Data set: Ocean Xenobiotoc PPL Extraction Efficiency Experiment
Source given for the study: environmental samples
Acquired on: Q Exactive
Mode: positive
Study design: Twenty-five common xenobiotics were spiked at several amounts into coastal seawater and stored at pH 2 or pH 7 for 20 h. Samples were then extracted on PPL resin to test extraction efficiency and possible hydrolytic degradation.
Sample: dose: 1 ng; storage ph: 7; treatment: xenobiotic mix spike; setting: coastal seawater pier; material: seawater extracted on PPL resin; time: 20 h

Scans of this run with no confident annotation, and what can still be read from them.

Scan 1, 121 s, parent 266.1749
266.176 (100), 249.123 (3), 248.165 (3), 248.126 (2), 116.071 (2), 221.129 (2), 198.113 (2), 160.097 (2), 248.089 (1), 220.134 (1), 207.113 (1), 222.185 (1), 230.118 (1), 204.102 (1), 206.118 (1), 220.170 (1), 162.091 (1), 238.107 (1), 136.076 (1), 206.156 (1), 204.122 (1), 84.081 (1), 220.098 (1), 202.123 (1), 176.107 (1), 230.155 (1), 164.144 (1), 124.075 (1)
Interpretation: Likely formula C15H23NO3 ([M+H]+, ion C15H24NO3+). Estimated probability 0.72.
Peak assignments: 84.081: C5H10N+ (C10H14O3 lost); 116.071: C5H10NO2+ (C10H14O lost); 124.075: C7H10NO+ (C8H14O2 lost); 136.076: C8H10NO+ (C7H14O2 lost); 160.097: C7H14NO3+ (C8H10 lost); 162.091: C10H12NO+ (C5H12O2 lost); 164.144: C11H18N+ (C4H6O3 lost); 176.107: C11H14NO+ (C4H10O2 lost); 198.113: C10H16NO3+ (C5H8 lost); 202.123: C13H16NO+ (C2H8O2 lost); 204.102: C12H14NO2+ (C3H10O lost); 206.118: C12H16NO2+ (C3H8O lost); 220.134: C13H18NO2+ (C2H6O lost); 220.170: C14H22NO+ (CH2O2 lost); 222.185: C14H24NO+ (CO2 lost); 230.155: C15H20NO+ (2 H2O lost); 248.165: C15H22NO2+ (H2O lost); 266.176: C15H24NO3+ (precursor)
Structure candidates, most likely first: Etilefrine pivalate, CCNCC(O)c1cccc(OC(=O)C(C)(C)C)c1 as [M+H]+ (0.07); Myxofacycline D, CC(C)CCCCC(O)c1cc(CCCC(=O)O)no1 as [M+H-H2O]+ (0.03); not listed (0.90)

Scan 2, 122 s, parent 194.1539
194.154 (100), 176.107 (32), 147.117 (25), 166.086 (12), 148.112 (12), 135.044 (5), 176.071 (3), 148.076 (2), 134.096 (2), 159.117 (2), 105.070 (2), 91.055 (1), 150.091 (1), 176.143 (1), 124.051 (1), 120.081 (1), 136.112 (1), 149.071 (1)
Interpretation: Likely formula C12H19NO ([M+H]+, ion C12H20NO+).

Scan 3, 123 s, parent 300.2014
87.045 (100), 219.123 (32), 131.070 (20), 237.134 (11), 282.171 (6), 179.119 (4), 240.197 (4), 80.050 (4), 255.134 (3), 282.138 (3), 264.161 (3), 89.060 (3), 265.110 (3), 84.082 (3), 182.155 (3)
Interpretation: [M+NH4]+ of C12H26O7; best candidate, uncertain: Hexaethylene glycol, OCCOCCOCCOCCOCCOCCO. Estimated probability 0.58.
Peak assignments: 87.045: C4H7O2+; 131.070: C6H11O3+ (C6H19NO4 lost); 219.123: C10H19O5+ (C2H11NO2 lost); 237.134: C10H21O6+ (C2H9NO lost)
Structure candidates for C12H26O7 [M+NH4]+, most likely first: Hexaethylene glycol, OCCOCCOCCOCCOCCOCCO (0.58); not listed (0.42)
